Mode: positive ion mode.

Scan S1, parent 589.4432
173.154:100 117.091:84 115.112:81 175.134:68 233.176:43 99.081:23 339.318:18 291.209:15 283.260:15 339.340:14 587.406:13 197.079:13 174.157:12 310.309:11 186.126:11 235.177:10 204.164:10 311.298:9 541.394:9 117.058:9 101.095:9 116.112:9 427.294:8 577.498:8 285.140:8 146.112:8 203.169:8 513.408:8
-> Best ion formula, uncertain: C36H61O6+. This scan alone may not settle the call. (p = 0.82). It comes off at 518 s.
Peaks: m/z 99.081 C6H11O+ | m/z 101.095 C6H13O+ | m/z 115.112 C7H15O+ | m/z 117.091 C6H13O2+ | m/z 173.154 C10H21O2+ | m/z 175.134 C9H19O3+ | m/z 233.176 C12H25O4+ | m/z 291.209 C22H27+

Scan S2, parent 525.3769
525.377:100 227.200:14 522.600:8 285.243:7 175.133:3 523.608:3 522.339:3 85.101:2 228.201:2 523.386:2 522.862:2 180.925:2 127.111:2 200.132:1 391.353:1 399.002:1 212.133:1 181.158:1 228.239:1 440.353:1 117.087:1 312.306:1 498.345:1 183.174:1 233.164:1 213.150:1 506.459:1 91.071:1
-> Likely formula C28H54O7 ([M+Na]+, ion C28H54NaO7+). Another ion of the same compound would help confirm this. (p = 0.82). It comes off at 519 s.
Peaks: m/z 85.101 C6H13+ | m/z 127.111 C8H15O+ | m/z 175.133 C9H19O3+ | m/z 181.158 C12H21O+ | m/z 183.174 C12H23O+ | m/z 213.150 C12H21O3+ | m/z 227.200 C14H27O2+ | m/z 285.243 C17H33O3+ | m/z 391.353 C24H48NaO2+ | m/z 525.377 precursor

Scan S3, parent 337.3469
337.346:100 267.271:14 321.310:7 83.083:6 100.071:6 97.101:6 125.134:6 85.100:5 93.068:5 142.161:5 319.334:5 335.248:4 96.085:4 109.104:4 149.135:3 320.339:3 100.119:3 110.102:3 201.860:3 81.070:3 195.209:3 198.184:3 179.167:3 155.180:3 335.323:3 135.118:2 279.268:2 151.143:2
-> Best ion formula, uncertain: C23H45O+. This scan alone may not settle the call. It comes off at 519 s.

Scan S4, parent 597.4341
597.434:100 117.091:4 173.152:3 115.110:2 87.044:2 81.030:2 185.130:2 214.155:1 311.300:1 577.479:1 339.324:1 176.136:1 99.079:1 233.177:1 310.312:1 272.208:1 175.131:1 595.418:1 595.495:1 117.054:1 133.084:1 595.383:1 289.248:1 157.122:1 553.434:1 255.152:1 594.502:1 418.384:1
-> Best ion formula, uncertain: C32H62NaO8+. Another ion of the same compound would help confirm this. It comes off at 520 s.

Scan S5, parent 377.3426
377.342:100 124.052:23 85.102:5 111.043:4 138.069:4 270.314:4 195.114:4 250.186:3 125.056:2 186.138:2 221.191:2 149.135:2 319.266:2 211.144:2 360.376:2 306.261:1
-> Best ion formula, uncertain: C25H45O2+. (p = 0.60). It comes off at 520 s.
Peaks: m/z 111.043 C6H7O2+ | m/z 124.052 C7H8O2+• | m/z 377.342 precursor
Possible structures for C25H44O2 [M+H]+ (probability): 5-Nonadecylresorcinol, CCCCCCCCCCCCCCCCCCCc1cc(O)cc(O)c1: 0.41 | something else: 0.59

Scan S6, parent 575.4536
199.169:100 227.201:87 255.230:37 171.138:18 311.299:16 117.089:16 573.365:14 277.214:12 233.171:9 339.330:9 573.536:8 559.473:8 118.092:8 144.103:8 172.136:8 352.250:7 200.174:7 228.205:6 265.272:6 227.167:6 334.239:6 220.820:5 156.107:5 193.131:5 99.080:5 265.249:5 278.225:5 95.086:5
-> Best ion formula, uncertain: C32H63O8+. This scan alone may not settle the call. (p = 0.82). It comes off at 521 s.
Peaks: m/z 95.086 C7H11+ | m/z 99.080 C6H11O+ | m/z 171.138 C10H19O2+ | m/z 199.169 C12H23O2+ | m/z 227.201 C14H27O2+ | m/z 255.230 C16H31O2+

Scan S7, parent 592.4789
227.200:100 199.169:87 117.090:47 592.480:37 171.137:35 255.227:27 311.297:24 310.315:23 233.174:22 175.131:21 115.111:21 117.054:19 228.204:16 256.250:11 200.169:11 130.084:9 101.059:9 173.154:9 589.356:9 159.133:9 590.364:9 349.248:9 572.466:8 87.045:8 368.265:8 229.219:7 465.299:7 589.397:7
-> Best ion formula, uncertain: C32H66NO8+. This scan alone may not settle the call. (p = 0.78). It comes off at 521 s.
Peaks: m/z 87.045 C4H7O2+ | m/z 115.111 C7H15O+ | m/z 117.054 C5H9O3+ | m/z 173.154 C10H21O2+ | m/z 199.169 C12H23O2+ | m/z 227.200 C14H27O2+ | m/z 233.174 C12H25O4+ | m/z 368.265 C17H38NO7+ | m/z 592.480 precursor

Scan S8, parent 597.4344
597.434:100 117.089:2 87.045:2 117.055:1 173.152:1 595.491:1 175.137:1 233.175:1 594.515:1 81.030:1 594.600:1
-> Best ion formula, uncertain: C32H62NaO8+. Another ion of the same compound would help confirm this. It comes off at 522 s.

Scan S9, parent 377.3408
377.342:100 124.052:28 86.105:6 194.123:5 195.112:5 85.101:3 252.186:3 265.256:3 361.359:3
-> [M+H]+ of C25H44O2; a weak lead is 5-Nonadecylresorcinol, CCCCCCCCCCCCCCCCCCCc1cc(O)cc(O)c1 or something close to it. (p = 0.53). It comes off at 522 s.
Peaks: m/z 85.101 C6H13+ | m/z 124.052 C7H8O2+• | m/z 377.342 precursor
Possible structures for C25H44O2 [M+H]+ (probability): 5-Nonadecylresorcinol, CCCCCCCCCCCCCCCCCCCc1cc(O)cc(O)c1: 0.53 | 1-methoxy-4-octadecoxybenzene, CCCCCCCCCCCCCCCCCCOc1ccc(OC)cc1: 0.03 | something else: 0.44

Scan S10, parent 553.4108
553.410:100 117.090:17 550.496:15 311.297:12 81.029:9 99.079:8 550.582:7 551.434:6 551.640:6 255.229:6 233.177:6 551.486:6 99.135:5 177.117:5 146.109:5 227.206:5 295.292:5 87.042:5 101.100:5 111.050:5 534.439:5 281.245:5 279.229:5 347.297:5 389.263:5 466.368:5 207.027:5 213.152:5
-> Best ion formula, uncertain: C30H58NaO7+. This scan alone may not settle the call. It comes off at 524 s.

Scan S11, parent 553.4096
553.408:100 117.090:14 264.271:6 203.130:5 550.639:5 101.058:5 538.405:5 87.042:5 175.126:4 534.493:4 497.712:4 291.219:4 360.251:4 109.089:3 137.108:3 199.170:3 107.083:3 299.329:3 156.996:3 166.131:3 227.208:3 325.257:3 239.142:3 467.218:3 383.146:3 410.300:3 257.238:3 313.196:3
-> Best ion formula, uncertain: C30H58NaO7+. This scan alone may not settle the call. It comes off at 525 s.

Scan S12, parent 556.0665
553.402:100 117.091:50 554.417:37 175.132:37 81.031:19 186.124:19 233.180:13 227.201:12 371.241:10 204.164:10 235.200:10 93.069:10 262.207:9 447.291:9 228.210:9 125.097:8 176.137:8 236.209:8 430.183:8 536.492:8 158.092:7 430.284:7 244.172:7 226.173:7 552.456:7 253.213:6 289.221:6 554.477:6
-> By mass alone: 158.092 C6H12N3O2+, 117.091 C6H13O2+, 93.069 C7H9+. It comes off at 527 s.

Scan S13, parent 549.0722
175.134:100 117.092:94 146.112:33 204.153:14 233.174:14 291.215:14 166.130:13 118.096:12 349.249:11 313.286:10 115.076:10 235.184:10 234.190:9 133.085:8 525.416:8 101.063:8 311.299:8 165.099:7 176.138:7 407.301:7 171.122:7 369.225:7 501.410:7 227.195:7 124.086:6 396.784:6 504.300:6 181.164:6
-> By mass alone: 117.092 C6H13O2+, 115.076 C6H11O2+. It comes off at 527 s.

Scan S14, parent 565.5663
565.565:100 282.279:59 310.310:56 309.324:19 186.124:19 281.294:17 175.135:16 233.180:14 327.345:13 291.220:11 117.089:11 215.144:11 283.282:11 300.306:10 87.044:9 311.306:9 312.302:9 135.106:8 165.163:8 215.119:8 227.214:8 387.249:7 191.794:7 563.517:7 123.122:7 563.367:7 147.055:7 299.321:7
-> Best ion formula, uncertain: C36H73N2O2+. This scan alone may not settle the call. It comes off at 529 s.

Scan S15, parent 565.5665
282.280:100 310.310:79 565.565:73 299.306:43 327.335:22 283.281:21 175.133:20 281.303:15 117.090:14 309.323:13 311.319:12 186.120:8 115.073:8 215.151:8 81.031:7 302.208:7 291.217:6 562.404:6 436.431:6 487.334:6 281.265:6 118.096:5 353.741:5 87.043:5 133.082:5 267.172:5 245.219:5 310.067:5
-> Best ion formula, uncertain: C36H73N2O2+. This scan alone may not settle the call. (p = 0.82). It comes off at 530 s.
Peaks: m/z 282.280 C18H36NO+ | m/z 299.306 C18H39N2O+ | m/z 310.310 C20H40NO+ | m/z 327.335 C20H43N2O+ | m/z 565.565 precursor
Possible structures for C36H72N2O2 [M+H]+ (probability): N-[2-(hexadecanoylamino)ethyl]octadecanamide, CCCCCCCCCCCCCCCCCC(=O)NCCNC(=O)CCCCCCCCCCCCCCC: 0.21 | N-[4-(hexadecanoylamino)butyl]hexadecanamide, CCCCCCCCCCCCCCCC(=O)NCCCCNC(=O)CCCCCCCCCCCCCCC: 0.08 | something else: 0.71

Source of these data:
Species: Homo sapiens
Mass spectrometer: maXis impact HD
Run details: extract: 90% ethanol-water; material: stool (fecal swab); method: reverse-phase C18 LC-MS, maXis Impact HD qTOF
Project: American Gut Phase 1 - Metabolomics
Repository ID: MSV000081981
